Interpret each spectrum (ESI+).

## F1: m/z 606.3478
strong (>30%): 83.086 [C6H11+] 97.101 [C7H13+] 125.096 189.112 [C9H17O4+] 213.112 [C11H17O4+] 227.128 [C12H19O4+] 383.206 [C20H31O7+] 401.217 [C20H33O8+]
medium (5-30%): 55.055 [C4H7+] 67.055 [C5H7+] 107.085 [C8H11+] 111.080 [C7H11O+] 135.080 [C9H11O+] 139.075 [C8H11O2+] 153.091 [C9H13O2+] 157.086 [C8H13O3+] 171.101 [C9H15O3+] 175.096 [C8H15O4+] 228.131 245.138 [C12H21O5+] 365.196 384.209 397.222 [C21H33O7+] 402.220 415.232 [C21H35O8+] 416.236 553.300 [C29H45O10+ (loss of 2 H2O + NH3)] 571.309 [C29H47O11+ (loss of H2O + NH3)]
ID: Best ion formula, uncertain: C29H52NO12+. RT = 4.7 min

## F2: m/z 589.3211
strong (>30%): 83.086 [C6H11+] 97.101 [C7H13+] 125.096 189.112 [C9H17O4+] 213.112 [C11H17O4+] 227.128 [C12H19O4+] 401.217 [C20H33O8+]
medium (5-30%): 55.055 [C4H7+] 59.050 [C3H7O+] 67.054 [C5H7+] 69.070 [C5H9+] 81.070 [C6H9+] 107.085 [C8H11+] 111.080 [C7H11O+] 135.080 [C9H11O+] 139.076 [C8H11O2+] 153.091 [C9H13O2+] 157.086 [C8H13O3+] 171.101 [C9H15O3+] 175.097 [C8H15O4+] 228.131 245.138 [C12H21O5+] 383.206 [C20H31O7+] 384.210 397.222 [C21H33O7+] 402.221 415.232 [C21H35O8+] 553.302 [C29H45O10+ (loss of 2 H2O)]
ID: Best ion formula, uncertain: C29H49O12+. RT = 4.7 min

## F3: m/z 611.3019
strong (>30%): 125.096 211.094 611.302 [C29H48NaO12+ precursor]
medium (5-30%): 59.050 [C3H7O+] 81.071 [C6H9+] 83.050 [C5H7O+] 83.085 [C6H11+] 93.071 [C7H9+] 95.050 [C6H7O+] 95.086 [C7H11+] 97.102 [C7H13+] 99.044 [C5H7O2+] 107.087 [C8H11+] 109.066 [C7H9O+] 109.102 [C8H13+] 111.082 [C7H11O+] 121.102 [C9H13+] 123.082 133.103 149.098 [C10H13O+] 189.115 197.079 213.112 [C11H17O4+] 227.127 423.196 [C20H32NaO8+] 424.210 437.214 438.227
ID: Best ion formula, uncertain: C29H48NaO12+. RT = 4.7 min

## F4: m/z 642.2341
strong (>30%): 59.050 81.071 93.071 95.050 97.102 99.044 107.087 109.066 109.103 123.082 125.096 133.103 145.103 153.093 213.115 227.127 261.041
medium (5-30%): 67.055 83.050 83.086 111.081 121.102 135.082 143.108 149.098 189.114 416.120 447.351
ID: Low-mass fragments fit 143.108 C8H15O2+, 121.102 C9H13+, 109.103 C8H13+, 109.066 C7H9O+, 107.087 C8H11+, 97.102 C7H13+, 93.071 C7H9+, 83.086 C6H11+, 81.071 C6H9+, 67.055 C5H7+, 59.050 C3H7O+. RT = 4.7 min

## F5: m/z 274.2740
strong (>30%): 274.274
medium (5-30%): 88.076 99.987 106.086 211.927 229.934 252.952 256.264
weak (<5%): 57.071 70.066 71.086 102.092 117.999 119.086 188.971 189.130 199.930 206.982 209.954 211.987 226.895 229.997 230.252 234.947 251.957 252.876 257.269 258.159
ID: Composition C16H36NO2+; not identified further. RT = 4.7 min

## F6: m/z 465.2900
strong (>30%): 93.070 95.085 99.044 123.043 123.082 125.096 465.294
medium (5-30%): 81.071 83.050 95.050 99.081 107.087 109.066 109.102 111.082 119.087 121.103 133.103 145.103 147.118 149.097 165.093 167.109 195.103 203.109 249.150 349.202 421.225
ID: Low-mass fragments fit 121.103 C9H13+, 109.102 C8H13+, 107.087 C8H11+, 81.071 C6H9+. RT = 4.7 min

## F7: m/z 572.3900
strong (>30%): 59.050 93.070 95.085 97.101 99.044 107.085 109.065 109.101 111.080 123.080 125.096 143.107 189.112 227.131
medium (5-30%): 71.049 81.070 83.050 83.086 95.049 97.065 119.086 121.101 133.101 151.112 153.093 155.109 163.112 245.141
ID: Low-mass fragments fit 133.101 C10H13+, 119.086 C9H11+, 97.101 C7H13+, 83.086 C6H11+, 59.050 C3H7O+. Candidate ion formulas, none certain: C34H54NO6+ (score 0.11, explains 100%). RT = 4.7 min

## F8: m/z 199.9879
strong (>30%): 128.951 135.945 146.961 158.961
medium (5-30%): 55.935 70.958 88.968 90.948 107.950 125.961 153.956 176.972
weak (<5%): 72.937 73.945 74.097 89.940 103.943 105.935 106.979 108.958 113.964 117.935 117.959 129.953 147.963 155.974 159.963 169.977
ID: Reads as inorganic or metal-containing ion. RT = 4.7 min

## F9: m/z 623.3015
strong (>30%): 209.078 [C9H14NaO4+] 623.302 [C30H48NaO12+ precursor]
medium (5-30%): 67.055 [C5H7+] 79.055 [C6H7+] 81.070 [C6H9+] 83.086 [C6H11+] 95.085 [C7H11+] 97.101 [C7H13+] 107.086 [C8H11+] 109.102 [C8H13+] 123.042 [C5H8NaO2+] 123.080 125.096 189.112 [C9H17O4+] 210.085 211.094 227.127 435.198 436.210 437.213 438.224
weak (<5%): 55.055 [C4H7+] 83.050 [C5H7O+] 85.065 [C5H9O+] 99.045 [C5H7O2+] 143.108 [C8H15O2+] 153.093 228.134
ID: Best ion formula, uncertain: C30H48NaO12+. RT = 4.7 min

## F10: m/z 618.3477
strong (>30%): 97.101 [C7H13+] 123.080 125.096 189.112 [C9H17O4+] 227.128 [C12H19O4+] 413.217 [C21H33O8+]
medium (5-30%): 55.055 [C4H7+] 67.054 [C5H7+] 79.054 [C6H7+] 81.070 [C6H9+] 83.086 [C6H11+] 95.085 [C7H11+] 99.044 [C5H7O2+] 107.087 [C8H11+] 135.081 [C9H11O+] 141.091 [C8H13O2+] 151.077 153.091 [C9H13O2+] 171.104 187.097 [C9H15O4+] 228.131 243.123 [C12H19O5+] 245.142 397.222 [C21H33O7+] 414.228 415.232 [C21H35O8+] 583.310 [C30H47O11+ (loss of H2O + NH3)] 584.315
ID: Best ion formula, uncertain: C30H52NO12+. Another ion of the same compound would help confirm this. RT = 4.7 min

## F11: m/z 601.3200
strong (>30%): 97.101 [C7H13+] 123.080 125.096 189.112 [C9H17O4+] 227.128 [C12H19O4+] 413.217 [C21H33O8+]
medium (5-30%): 55.055 [C4H7+] 59.049 [C3H7O+] 67.055 [C5H7+] 79.054 [C6H7+] 81.070 [C6H9+] 83.086 [C6H11+] 93.070 [C7H9+] 95.085 [C7H11+] 99.044 [C5H7O2+] 105.070 [C8H9+] 107.085 [C8H11+] 135.081 [C9H11O+] 141.091 [C8H13O2+] 143.107 [C8H15O2+] 151.075 [C9H11O2+] 153.091 [C9H13O2+] 171.102 [C9H15O3+] 187.096 [C9H15O4+] 228.131 245.137 [C12H21O5+] 397.222 [C21H33O7+] 583.308 [C30H47O11+ (loss of H2O)]
ID: Likely formula C30H48O12 ([M+H]+, ion C30H49O12+). This scan alone may not settle the call. RT = 4.7 min

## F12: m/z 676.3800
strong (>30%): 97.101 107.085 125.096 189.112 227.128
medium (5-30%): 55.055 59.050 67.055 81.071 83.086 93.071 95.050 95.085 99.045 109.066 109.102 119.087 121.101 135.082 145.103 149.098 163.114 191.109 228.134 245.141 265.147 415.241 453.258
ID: Low-mass fragments fit 121.101 C9H13+, 109.102 C8H13+, 97.101 C7H13+, 93.071 C7H9+, 83.086 C6H11+, 81.071 C6H9+, 67.055 C5H7+, 59.050 C3H7O+, 55.055 C4H7+. Candidate ion formulas, none certain: C33H59NO11P+ (score 0.09, explains 100%). RT = 4.7 min

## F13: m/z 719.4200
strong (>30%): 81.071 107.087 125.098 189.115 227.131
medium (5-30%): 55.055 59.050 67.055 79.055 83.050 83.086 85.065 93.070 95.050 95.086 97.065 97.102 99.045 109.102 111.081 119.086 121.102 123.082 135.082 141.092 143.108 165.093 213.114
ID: Low-mass fragments fit 141.092 C8H13O2+, 121.102 C9H13+, 109.102 C8H13+, 107.087 C8H11+, 97.102 C7H13+, 95.086 C7H11+, 93.070 C7H9+, 83.086 C6H11+, 81.071 C6H9+, 79.055 C6H7+, 67.055 C5H7+, 59.050 C3H7O+, 55.055 C4H7+. RT = 4.7 min

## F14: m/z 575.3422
strong (>30%): 97.101 [C7H13+] 125.096 189.112 [C9H17O4+] 227.128 [C12H19O4+] 369.227 [C20H33O6+] 387.238 [C20H35O7+]
medium (5-30%): 55.055 [C4H7+] 67.055 [C5H7+] 69.034 [C4H5O+] 79.054 [C6H7+] 81.070 [C6H9+] 83.086 [C6H11+] 93.070 [C7H9+] 107.085 [C8H11+] 126.100 135.081 [C9H11O+] 143.107 [C8H15O2+] 153.091 [C9H13O2+] 171.102 [C9H15O3+] 190.116 228.131 245.138 [C12H21O5+] 370.230 388.241 397.223 [C21H33O7+] 415.233 [C21H35O8+] 539.322 [C29H47O9+ (loss of 2 H2O)] 557.332 [C29H49O10+ (loss of H2O)]
ID: Best ion formula, uncertain: C29H51O11+. RT = 4.7 min

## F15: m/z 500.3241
strong (>30%): 99.044 [C5H7O2+] 125.096 151.112 [C10H15O+] 153.091 [C9H13O2+] 167.107 [C10H15O2+] 183.102 [C10H15O3+] 195.102 [C11H15O3+] 277.179 [C17H25O3+] 295.189 [C17H27O4+]
medium (5-30%): 81.070 [C6H9+] 83.049 [C5H7O+] 93.070 [C7H9+] 95.086 [C7H11+] 107.085 [C8H11+] 109.066 [C7H9O+] 109.101 [C8H13+] 119.086 [C9H11+] 125.060 [C7H9O2+] 133.101 [C10H13+] 135.080 [C9H11O+] 139.076 [C8H11O2+] 139.112 [C9H15O+] 145.101 [C11H13+] 149.098 165.091 [C10H13O2+] 213.112 [C11H17O4+] 259.168 [C17H23O2+] 296.194
ID: Likely formula C26H42O8 ([M+NH4]+, ion C26H46NO8+). This scan alone may not settle the call. RT = 4.7 min

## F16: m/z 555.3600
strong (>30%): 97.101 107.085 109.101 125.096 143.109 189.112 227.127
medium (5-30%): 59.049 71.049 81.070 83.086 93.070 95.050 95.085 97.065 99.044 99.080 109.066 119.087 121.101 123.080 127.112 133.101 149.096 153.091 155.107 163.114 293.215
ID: Low-mass fragments fit 133.101 C10H13+, 97.101 C7H13+, 83.086 C6H11+, 59.049 C3H7O+. RT = 4.8 min

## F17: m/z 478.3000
strong (>30%): 95.085 [C7H11+] 97.101 [C7H13+] 99.044 [C5H7O2+] 107.086 [C8H11+] 125.096 135.081 [C9H11O+] 153.091 [C9H13O2+] 189.115 227.127 [C12H19O4+] 245.142 273.174
medium (5-30%): 81.071 [C6H9+] 83.086 [C6H11+] 85.066 [C5H9O+] 93.071 [C7H9+] 97.066 [C6H9O+] 99.081 [C6H11O+] 109.066 [C7H9O+] 109.102 [C8H13+] 121.102 [C9H13+] 123.082 127.113 [C8H15O+] 133.101 [C10H13+] 151.114 165.093 217.147 443.271 478.294
ID: Best ion formula, uncertain: C23H44NO9+. RT = 4.8 min

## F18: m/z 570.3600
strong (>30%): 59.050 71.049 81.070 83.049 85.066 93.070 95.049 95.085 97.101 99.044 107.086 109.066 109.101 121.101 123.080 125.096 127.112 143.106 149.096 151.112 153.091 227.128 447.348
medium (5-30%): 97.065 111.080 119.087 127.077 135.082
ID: Low-mass fragments fit 127.077 C7H11O2+, 97.101 C7H13+, 59.050 C3H7O+. Candidate ion formulas, none certain: C30H52NO9+ (score 0.16, explains 100%). RT = 4.8 min

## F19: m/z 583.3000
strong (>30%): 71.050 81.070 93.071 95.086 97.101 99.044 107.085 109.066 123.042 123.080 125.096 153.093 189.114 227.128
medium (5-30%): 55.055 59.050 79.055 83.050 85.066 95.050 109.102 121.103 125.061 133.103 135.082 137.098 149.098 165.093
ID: Low-mass fragments fit 137.098 C9H13O+, 125.061 C7H9O2+, 121.103 C9H13+, 109.102 C8H13+, 97.101 C7H13+, 95.086 C7H11+, 93.071 C7H9+, 79.055 C6H7+, 59.050 C3H7O+, 55.055 C4H7+. RT = 4.8 min

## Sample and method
Sample origin: Homo sapiens
Instrument: Q Exactive
Preparation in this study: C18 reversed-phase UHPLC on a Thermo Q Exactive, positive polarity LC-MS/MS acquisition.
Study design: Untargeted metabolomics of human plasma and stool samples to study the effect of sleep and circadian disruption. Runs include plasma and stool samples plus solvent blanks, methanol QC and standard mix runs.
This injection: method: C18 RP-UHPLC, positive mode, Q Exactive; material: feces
Dataset: ONR HumanStudy
Repository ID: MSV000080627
